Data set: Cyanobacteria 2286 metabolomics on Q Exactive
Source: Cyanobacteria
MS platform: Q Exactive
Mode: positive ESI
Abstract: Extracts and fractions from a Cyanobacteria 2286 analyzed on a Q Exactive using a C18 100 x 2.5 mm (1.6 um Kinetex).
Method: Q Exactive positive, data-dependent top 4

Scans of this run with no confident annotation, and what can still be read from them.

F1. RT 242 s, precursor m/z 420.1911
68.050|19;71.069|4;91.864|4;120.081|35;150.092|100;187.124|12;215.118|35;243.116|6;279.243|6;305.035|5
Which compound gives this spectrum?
Likely formula C24H25N3O4 ([M+H]+, ion C24H26N3O4+). (p = 0.70).
Assigned peaks: 68.050 C4H6N+; 120.081 C8H10N+; 150.092 C9H12NO+; 187.124 C12H15N2+; 215.118 C13H15N2O+; 243.116 C19H15+
Possible structures for C24H25N3O4 [M+H]+ (probability): CN1C(=O)C(Cc2ccccc2)NC(=O)C2CC=CN2C(=O)C1Cc1ccc(O)cc1 (in silico) 0.16; none of these 0.84

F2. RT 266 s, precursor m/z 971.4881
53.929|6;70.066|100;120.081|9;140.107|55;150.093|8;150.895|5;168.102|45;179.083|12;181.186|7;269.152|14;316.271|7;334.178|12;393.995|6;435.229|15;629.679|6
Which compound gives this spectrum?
Best ion formula, uncertain: C50H67N8O12+. (p = 0.73).
Assigned peaks: 70.066 C4H8N+; 120.081 C8H10N+; 140.107 C8H14NO+; 168.102 C9H14NO2+; 179.083 C9H11N2O2+; 269.152 C14H17N6+; 316.271 C15H34N5O2+

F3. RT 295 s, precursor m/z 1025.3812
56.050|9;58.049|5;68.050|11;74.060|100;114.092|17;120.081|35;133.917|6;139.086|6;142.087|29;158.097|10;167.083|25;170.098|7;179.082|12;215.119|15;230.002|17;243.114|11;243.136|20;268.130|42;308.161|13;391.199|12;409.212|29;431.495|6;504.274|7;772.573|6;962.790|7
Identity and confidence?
By mass alone: 158.097 C11H12N+, 120.081 C8H10N+, 114.092 C6H12NO+, 74.060 C3H8NO+, 68.050 C4H6N+, 56.050 C3H6N+.

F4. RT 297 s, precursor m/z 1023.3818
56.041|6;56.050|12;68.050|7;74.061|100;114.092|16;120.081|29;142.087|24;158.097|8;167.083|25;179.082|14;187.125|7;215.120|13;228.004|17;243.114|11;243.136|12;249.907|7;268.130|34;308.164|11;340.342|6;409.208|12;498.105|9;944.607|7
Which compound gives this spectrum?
By mass alone: 158.097 C11H12N+, 142.087 C7H12NO2+, 120.081 C8H10N+, 114.092 C6H12NO+, 74.061 C3H8NO+, 68.050 C4H6N+, 56.050 C3H6N+.

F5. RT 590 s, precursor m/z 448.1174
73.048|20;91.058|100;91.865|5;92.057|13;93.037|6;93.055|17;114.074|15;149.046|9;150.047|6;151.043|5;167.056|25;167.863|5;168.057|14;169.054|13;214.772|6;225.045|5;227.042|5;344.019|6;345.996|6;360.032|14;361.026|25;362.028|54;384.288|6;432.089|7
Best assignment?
Reads as metal adduct ion. (p = 0.54)

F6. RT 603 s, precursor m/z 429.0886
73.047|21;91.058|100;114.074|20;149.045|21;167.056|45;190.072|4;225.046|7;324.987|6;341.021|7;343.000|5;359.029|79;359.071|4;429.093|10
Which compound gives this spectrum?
Reads as siloxane background ion. (p = 0.95)

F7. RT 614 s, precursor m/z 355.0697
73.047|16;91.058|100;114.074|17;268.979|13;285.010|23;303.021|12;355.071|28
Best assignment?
Reads as siloxane background ion. (p = 0.95)

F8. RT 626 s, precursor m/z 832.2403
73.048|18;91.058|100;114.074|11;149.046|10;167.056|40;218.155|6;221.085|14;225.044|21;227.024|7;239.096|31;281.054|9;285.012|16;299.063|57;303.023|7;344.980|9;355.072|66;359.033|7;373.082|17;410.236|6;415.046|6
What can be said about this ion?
Reads as siloxane background ion. (p = 0.95)
